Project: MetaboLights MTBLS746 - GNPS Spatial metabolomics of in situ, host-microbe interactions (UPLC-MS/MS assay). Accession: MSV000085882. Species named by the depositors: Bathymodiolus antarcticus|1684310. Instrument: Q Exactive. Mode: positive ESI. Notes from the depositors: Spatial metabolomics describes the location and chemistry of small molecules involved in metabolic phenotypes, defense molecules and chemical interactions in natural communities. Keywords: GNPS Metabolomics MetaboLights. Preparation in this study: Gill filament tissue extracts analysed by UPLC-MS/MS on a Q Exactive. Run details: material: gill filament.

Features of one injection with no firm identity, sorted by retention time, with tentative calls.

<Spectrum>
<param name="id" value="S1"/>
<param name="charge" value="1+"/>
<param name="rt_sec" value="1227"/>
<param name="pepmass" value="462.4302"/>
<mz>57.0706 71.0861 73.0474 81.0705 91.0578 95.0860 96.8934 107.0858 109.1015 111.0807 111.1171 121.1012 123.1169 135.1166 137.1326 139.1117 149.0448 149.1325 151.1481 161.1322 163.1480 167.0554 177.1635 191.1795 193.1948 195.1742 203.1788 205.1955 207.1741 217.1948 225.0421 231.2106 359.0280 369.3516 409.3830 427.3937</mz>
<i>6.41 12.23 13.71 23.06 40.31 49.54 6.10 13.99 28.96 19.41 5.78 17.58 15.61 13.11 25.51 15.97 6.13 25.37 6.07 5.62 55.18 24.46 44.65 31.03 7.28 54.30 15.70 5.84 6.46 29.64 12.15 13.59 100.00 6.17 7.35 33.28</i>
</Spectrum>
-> Likely formula C30H52O2 ([M+NH4]+, ion C30H56NO2+). Confidence 0.88.
Annotated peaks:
- m/z 57.0706 C4H9+
- m/z 71.0861 C5H11+
- m/z 81.0705 C6H9+
- m/z 95.0860 C7H11+
- m/z 107.0858 C8H11+
- m/z 109.1015 C8H13+
- m/z 111.0807 C7H11O+
- m/z 111.1171 C8H15+
- m/z 123.1169 C9H15+
- m/z 135.1166 C10H15+
- m/z 137.1326 C10H17+
- m/z 139.1117 C9H15O+
- m/z 149.1325 C11H17+
- m/z 151.1481 C11H19+
- m/z 161.1322 C12H17+
- m/z 163.1480 C12H19+
- m/z 177.1635 C13H21+
- m/z 191.1795 C14H23+
- m/z 193.1948 C14H25+
- m/z 195.1742 C13H23O+
- m/z 205.1955 C15H25+
- m/z 207.1741 C14H23O+
- m/z 217.1948 C16H25+
- m/z 231.2106 C17H27+
- m/z 369.3516 C27H45+ (C3H11NO2 lost)
- m/z 409.3830 C30H49+ (2 H2O + NH3 lost)
- m/z 427.3937 C30H51O+ (H2O + NH3 lost)

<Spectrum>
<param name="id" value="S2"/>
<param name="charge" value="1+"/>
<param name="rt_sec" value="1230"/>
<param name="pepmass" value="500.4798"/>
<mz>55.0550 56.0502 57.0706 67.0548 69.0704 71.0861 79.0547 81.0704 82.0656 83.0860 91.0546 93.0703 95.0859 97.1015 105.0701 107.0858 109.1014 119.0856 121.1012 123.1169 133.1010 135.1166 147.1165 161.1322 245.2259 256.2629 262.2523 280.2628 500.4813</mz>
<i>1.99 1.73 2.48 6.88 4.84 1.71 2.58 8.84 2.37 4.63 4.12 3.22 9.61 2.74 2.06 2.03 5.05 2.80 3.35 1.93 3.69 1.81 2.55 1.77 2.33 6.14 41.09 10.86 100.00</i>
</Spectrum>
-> The ion is C34H62NO+.

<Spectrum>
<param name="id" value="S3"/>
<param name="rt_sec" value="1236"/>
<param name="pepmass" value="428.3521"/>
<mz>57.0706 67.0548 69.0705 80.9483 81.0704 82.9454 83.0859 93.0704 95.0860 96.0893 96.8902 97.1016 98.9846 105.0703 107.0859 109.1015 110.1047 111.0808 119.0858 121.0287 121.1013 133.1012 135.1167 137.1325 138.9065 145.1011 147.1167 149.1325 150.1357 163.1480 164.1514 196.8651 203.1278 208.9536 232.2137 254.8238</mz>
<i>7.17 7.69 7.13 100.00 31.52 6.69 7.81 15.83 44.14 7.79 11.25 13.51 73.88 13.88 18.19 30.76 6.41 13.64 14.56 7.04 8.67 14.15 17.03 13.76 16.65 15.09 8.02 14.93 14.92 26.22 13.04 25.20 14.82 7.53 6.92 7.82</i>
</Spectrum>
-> Ion formula probably C28H46NO2+. Confidence 0.78.
Annotated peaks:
- m/z 57.0706 C4H9+
- m/z 67.0548 C5H7+
- m/z 69.0705 C5H9+
- m/z 81.0704 C6H9+
- m/z 83.0859 C6H11+
- m/z 93.0704 C7H9+
- m/z 95.0860 C7H11+
- m/z 97.1016 C7H13+
- m/z 105.0703 C8H9+
- m/z 107.0859 C8H11+
- m/z 109.1015 C8H13+
- m/z 111.0808 C7H11O+
- m/z 119.0858 C9H11+
- m/z 121.0287 C7H5O2+
- m/z 133.1012 C10H13+
- m/z 135.1167 C10H15+
- m/z 137.1325 C10H17+
- m/z 145.1011 C11H13+
- m/z 147.1167 C11H15+
- m/z 149.1325 C11H17+
- m/z 163.1480 C12H19+

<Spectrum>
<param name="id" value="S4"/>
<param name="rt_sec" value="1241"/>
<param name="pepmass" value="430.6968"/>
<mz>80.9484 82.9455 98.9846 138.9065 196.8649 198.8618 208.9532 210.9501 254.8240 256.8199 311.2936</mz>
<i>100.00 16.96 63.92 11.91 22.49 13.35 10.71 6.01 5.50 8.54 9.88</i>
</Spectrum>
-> Reads as inorganic or metal-containing ion. Confidence 0.80.

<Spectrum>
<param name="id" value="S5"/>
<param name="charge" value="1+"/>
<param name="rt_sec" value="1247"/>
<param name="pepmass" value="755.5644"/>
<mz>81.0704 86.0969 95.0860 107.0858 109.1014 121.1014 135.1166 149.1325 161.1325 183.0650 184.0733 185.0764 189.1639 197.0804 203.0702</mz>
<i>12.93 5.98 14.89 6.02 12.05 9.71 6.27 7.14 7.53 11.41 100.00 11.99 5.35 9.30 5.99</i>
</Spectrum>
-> Fragments with one fitting formula: 161.1325 C12H17+, 149.1325 C11H17+, 109.1014 C8H13+, 107.0858 C8H11+, 95.0860 C7H11+, 86.0969 C5H12N+, 81.0704 C6H9+.

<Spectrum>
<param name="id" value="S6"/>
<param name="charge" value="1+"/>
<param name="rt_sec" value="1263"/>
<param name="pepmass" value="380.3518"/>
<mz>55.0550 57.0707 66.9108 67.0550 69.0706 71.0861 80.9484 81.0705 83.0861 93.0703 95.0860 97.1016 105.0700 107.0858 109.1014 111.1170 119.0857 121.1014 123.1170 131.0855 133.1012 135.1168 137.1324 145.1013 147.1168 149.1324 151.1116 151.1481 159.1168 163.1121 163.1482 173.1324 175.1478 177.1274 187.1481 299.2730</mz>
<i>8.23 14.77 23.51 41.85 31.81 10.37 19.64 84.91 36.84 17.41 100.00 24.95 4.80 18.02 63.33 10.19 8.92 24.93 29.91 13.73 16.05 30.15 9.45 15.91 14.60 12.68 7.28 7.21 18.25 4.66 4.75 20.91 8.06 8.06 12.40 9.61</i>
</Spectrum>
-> Ranked ion formulas (unconfirmed): C24H46NO2+ (82% of fragment height). Top candidate: [M+H]+ of C24H45NO2. Assuming C24H46NO2+: fragments: 187.1481 C14H19+, 177.1274 C12H17O+, 175.1478 C13H19+, 173.1324 C13H17+, 163.1482 C12H19+, 163.1121 C11H15O+, 159.1168 C12H15+, 151.1481 C11H19+, 151.1116 C10H15O+, 149.1324 C11H17+, 147.1168 C11H15+, 145.1013 C11H13+, 137.1324 C10H17+, 135.1168 C10H15+, 133.1012 C10H13+, 131.0855 C10H11+, 123.1170 C9H15+, 119.0857 C9H11+, 111.1170 C8H15+, 109.1014 C8H13+, 107.0858 C8H11+, 105.0700 C8H9+, 97.1016 C7H13+, 95.0860 C7H11+, 93.0703 C7H9+, 83.0861 C6H11+, 81.0705 C6H9+, 71.0861 C5H11+, 69.0706 C5H9+, 67.0550 C5H7+, 57.0707 C4H9+, 55.0550 C4H7+.

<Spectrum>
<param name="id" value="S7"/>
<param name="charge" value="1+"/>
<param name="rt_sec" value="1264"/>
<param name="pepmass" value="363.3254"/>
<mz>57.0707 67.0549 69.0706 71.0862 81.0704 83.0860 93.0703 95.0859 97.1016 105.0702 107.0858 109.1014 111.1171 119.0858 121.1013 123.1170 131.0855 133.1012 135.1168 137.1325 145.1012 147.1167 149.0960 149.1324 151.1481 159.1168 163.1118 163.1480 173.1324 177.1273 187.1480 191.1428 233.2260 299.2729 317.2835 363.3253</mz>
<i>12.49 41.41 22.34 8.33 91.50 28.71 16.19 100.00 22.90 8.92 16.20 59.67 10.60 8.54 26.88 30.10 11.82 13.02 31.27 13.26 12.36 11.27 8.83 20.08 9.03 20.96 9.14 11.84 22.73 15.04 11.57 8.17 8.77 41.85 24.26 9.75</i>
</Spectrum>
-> A weak lead: FA 24:2;O, C24H44O3, [M+H-H2O]+. Confidence 0.83.
Annotated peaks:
- m/z 57.0707 C4H9+
- m/z 67.0549 C5H7+
- m/z 69.0706 C5H9+
- m/z 71.0862 C5H11+
- m/z 81.0704 C6H9+
- m/z 83.0860 C6H11+
- m/z 93.0703 C7H9+
- m/z 95.0859 C7H11+
- m/z 97.1016 C7H13+
- m/z 105.0702 C8H9+
- m/z 107.0858 C8H11+
- m/z 109.1014 C8H13+
- m/z 111.1171 C8H15+
- m/z 119.0858 C9H11+
- m/z 123.1170 C9H15+
- m/z 131.0855 C10H11+
- m/z 133.1012 C10H13+
- m/z 135.1168 C10H15+
- m/z 137.1325 C10H17+
- m/z 145.1012 C11H13+
- m/z 147.1167 C11H15+
- m/z 149.0960 C10H13O+
- m/z 149.1324 C11H17+
- m/z 151.1481 C11H19+
- m/z 159.1168 C12H15+
- m/z 163.1118 C11H15O+
- m/z 163.1480 C12H19+
- m/z 173.1324 C13H17+ (C11H26O2 lost)
- m/z 177.1273 C12H17O+ (C12H26O lost)
- m/z 187.1480 C14H19+ (C10H24O2 lost)
- m/z 191.1428 C13H19O+ (C11H24O lost)
- m/z 233.2260 C17H29+ (C7H14O2 lost)
- m/z 363.3253 C24H43O2+ (precursor)

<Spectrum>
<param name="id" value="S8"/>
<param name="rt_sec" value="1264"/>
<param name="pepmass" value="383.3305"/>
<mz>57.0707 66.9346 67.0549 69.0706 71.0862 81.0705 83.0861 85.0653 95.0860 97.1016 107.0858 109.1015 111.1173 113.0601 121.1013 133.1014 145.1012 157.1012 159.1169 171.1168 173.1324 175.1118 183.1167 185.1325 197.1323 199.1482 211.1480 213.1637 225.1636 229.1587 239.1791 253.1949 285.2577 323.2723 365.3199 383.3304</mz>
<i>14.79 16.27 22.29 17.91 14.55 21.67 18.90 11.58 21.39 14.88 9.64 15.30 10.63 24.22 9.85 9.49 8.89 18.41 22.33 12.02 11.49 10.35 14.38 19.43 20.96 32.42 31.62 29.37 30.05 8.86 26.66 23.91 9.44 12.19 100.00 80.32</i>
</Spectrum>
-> The ion is C27H43O+. Likely class: Steroids and steroid derivatives. Confidence 1.00.
Annotated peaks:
- m/z 57.0707 C4H9+
- m/z 67.0549 C5H7+
- m/z 69.0706 C5H9+
- m/z 71.0862 C5H11+
- m/z 81.0705 C6H9+
- m/z 83.0861 C6H11+
- m/z 85.0653 C5H9O+
- m/z 95.0860 C7H11+
- m/z 97.1016 C7H13+
- m/z 107.0858 C8H11+
- m/z 109.1015 C8H13+
- m/z 111.1173 C8H15+
- m/z 133.1014 C10H13+
- m/z 145.1012 C11H13+
- m/z 157.1012 C12H13+
- m/z 159.1169 C12H15+
- m/z 171.1168 C13H15+
- m/z 173.1324 C13H17+
- m/z 175.1118 C12H15O+
- m/z 183.1167 C14H15+
- m/z 185.1325 C14H17+ (C13H26O lost)
- m/z 197.1323 C15H17+ (C12H26O lost)
- m/z 199.1482 C15H19+ (C12H24O lost)
- m/z 211.1480 C16H19+ (C11H24O lost)
- m/z 213.1637 C16H21+ (C11H22O lost)
- m/z 225.1636 C17H21+ (C10H22O lost)
- m/z 229.1587 C16H21O+ (C11H22 lost)
- m/z 239.1791 C18H23+ (C9H20O lost)
- m/z 253.1949 C19H25+ (C8H18O lost)
- m/z 285.2577 C21H33+ (C6H10O lost)
- m/z 383.3304 C27H43O+ (precursor)
Structure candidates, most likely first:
- 7alpha,12alpha-dihydroxy-5beta-cholestan-3-one, CC(C)CCCC(C)C1CCC2C3C(O)CC4CC(=O)CCC4(C)C3CC(O)C12C as [M+H-2H2O]+, p=8%
- CC(C)CCCC(C)C1CC=C2C3=C(CCC21C)C1(C)CCC(O)CC1=CC3 as [M+H]+, p=3%
- none of these, p=89%

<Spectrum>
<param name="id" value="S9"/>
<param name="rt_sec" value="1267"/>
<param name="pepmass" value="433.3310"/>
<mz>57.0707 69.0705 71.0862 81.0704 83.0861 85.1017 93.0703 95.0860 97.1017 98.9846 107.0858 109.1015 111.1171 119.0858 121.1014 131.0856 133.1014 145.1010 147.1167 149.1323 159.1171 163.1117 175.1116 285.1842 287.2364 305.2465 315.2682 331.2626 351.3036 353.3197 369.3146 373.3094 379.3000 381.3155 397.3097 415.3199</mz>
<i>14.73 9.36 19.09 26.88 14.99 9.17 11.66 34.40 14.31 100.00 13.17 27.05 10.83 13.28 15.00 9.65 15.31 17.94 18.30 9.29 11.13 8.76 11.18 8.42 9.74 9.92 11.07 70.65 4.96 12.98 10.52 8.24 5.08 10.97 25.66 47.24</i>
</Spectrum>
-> The ion is C27H45O4+. Confidence 0.97.
Annotated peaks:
- m/z 57.0707 C4H9+
- m/z 69.0705 C5H9+
- m/z 71.0862 C5H11+
- m/z 81.0704 C6H9+
- m/z 83.0861 C6H11+
- m/z 85.1017 C6H13+
- m/z 93.0703 C7H9+
- m/z 95.0860 C7H11+
- m/z 97.1017 C7H13+
- m/z 107.0858 C8H11+
- m/z 109.1015 C8H13+
- m/z 111.1171 C8H15+
- m/z 119.0858 C9H11+
- m/z 131.0856 C10H11+
- m/z 133.1014 C10H13+
- m/z 145.1010 C11H13+
- m/z 147.1167 C11H15+
- m/z 149.1323 C11H17+
- m/z 159.1171 C12H15+
- m/z 163.1117 C11H15O+
- m/z 175.1116 C12H15O+
- m/z 315.2682 C22H35O+ (C5H10O3 lost)
- m/z 379.3000 C27H39O+ (3 H2O lost)

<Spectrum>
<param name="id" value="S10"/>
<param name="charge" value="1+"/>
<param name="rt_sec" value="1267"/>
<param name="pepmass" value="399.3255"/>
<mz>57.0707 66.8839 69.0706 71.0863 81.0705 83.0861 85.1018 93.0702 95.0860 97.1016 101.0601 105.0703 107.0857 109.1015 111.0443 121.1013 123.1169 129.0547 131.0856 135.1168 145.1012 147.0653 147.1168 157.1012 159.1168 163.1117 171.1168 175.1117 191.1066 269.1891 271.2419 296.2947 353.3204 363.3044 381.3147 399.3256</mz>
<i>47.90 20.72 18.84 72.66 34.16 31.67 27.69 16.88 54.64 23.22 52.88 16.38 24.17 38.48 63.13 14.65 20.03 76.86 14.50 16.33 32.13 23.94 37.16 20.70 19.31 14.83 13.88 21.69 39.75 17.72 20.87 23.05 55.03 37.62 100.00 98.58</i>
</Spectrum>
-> Losses from the precursor: CH2O2 to 353.3204. Fragments with one fitting formula: 171.1168 C13H15+, 163.1117 C11H15O+, 159.1168 C12H15+, 157.1012 C12H13+, 147.1168 C11H15+, 147.0653 C6H11O4+, 145.1012 C11H13+, 135.1168 C10H15+, 131.0856 C10H11+, 129.0547 C6H9O3+, 123.1169 C9H15+, 111.0443 C6H7O2+, 109.1015 C8H13+, 107.0857 C8H11+, 105.0703 C8H9+, 101.0601 C5H9O2+, 97.1016 C7H13+, 95.0860 C7H11+, 93.0702 C7H9+, 85.1018 C6H13+, 83.0861 C6H11+, 81.0705 C6H9+.

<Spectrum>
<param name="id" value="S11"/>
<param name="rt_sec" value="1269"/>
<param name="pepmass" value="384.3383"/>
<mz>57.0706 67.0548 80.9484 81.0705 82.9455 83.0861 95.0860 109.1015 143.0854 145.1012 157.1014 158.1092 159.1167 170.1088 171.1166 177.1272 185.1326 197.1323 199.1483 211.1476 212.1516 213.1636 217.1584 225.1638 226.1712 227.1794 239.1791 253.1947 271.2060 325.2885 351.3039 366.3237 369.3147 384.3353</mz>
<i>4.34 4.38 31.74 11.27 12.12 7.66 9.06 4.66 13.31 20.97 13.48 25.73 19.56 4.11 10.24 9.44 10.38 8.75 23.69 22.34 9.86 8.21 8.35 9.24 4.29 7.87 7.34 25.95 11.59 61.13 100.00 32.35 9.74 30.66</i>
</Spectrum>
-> Fragments with one fitting formula: 157.1014 C12H13+, 145.1012 C11H13+, 143.0854 C11H11+, 95.0860 C7H11+, 83.0861 C6H11+, 81.0705 C6H9+.

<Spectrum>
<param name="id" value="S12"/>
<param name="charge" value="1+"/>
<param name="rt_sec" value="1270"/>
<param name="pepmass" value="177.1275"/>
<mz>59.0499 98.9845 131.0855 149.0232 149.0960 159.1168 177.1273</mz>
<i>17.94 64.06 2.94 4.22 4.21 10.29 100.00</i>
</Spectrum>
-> The ion is C12H17O+.

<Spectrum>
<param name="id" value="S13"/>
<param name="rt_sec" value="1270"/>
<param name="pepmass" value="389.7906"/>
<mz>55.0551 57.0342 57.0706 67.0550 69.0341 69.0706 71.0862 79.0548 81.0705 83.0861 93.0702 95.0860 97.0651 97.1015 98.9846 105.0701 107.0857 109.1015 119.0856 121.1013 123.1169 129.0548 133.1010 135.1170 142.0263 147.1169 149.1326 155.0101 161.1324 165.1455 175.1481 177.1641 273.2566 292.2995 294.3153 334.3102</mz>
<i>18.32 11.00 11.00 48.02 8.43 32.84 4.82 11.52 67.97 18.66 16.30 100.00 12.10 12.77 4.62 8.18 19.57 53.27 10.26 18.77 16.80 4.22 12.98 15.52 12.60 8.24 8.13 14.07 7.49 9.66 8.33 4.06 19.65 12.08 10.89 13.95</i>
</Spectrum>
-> Fragments with one fitting formula: 161.1324 C12H17+, 149.1326 C11H17+, 147.1169 C11H15+, 135.1170 C10H15+, 133.1010 C10H13+, 123.1169 C9H15+, 119.0856 C9H11+, 109.1015 C8H13+, 107.0857 C8H11+, 105.0701 C8H9+, 97.1015 C7H13+, 97.0651 C6H9O+, 95.0860 C7H11+, 93.0702 C7H9+, 83.0861 C6H11+, 81.0705 C6H9+, 79.0548 C6H7+, 69.0341 C4H5O+.

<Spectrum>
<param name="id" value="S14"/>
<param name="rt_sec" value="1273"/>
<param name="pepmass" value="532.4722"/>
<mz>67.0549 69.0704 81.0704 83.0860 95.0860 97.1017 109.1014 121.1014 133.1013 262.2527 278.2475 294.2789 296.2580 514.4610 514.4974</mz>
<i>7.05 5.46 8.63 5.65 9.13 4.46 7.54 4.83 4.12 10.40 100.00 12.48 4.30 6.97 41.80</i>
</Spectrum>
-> Ion formula probably C34H62NO3+.

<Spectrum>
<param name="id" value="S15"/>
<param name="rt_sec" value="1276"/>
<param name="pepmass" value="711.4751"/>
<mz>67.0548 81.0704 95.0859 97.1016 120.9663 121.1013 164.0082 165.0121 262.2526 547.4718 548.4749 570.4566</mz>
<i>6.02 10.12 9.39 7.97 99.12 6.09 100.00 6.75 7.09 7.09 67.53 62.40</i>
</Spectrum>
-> Losses from the precursor: C2H8NO4P to 570.4566. Fragments with one fitting formula: 97.1016 C7H13+, 95.0859 C7H11+, 81.0704 C6H9+, 67.0548 C5H7+.

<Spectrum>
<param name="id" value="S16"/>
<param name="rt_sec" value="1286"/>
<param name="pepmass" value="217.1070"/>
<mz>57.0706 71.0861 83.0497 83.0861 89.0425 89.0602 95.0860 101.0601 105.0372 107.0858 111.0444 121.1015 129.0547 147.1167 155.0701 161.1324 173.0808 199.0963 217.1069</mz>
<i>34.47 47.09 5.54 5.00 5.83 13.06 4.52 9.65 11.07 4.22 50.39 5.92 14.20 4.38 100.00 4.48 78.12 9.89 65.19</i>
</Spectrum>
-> The ion is C10H17O5+. A better scan would help confirm this. Confidence 0.97.
Annotated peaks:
- m/z 57.0706 C4H9+ (C6H8O5 lost)
- m/z 71.0861 C5H11+ (C5H6O5 lost)
- m/z 83.0497 C5H7O+ (C5H10O4 lost)
- m/z 83.0861 C6H11+ (C4H6O5 lost)
- m/z 89.0602 C4H9O2+ (C6H8O3 lost)
- m/z 95.0860 C7H11+ (C3H6O5 lost)
- m/z 101.0601 C5H9O2+ (C5H8O3 lost)
- m/z 107.0858 C8H11+ (C2H6O5 lost)
- m/z 111.0444 C6H7O2+ (C4H10O3 lost)
- m/z 129.0547 C6H9O3+ (C4H8O2 lost)
- m/z 155.0701 C8H11O3+ (C2H6O2 lost)
- m/z 173.0808 C8H13O4+ (C2H4O lost)
- m/z 199.0963 C10H15O4+ (H2O lost)
- m/z 217.1069 C10H17O5+ (precursor)
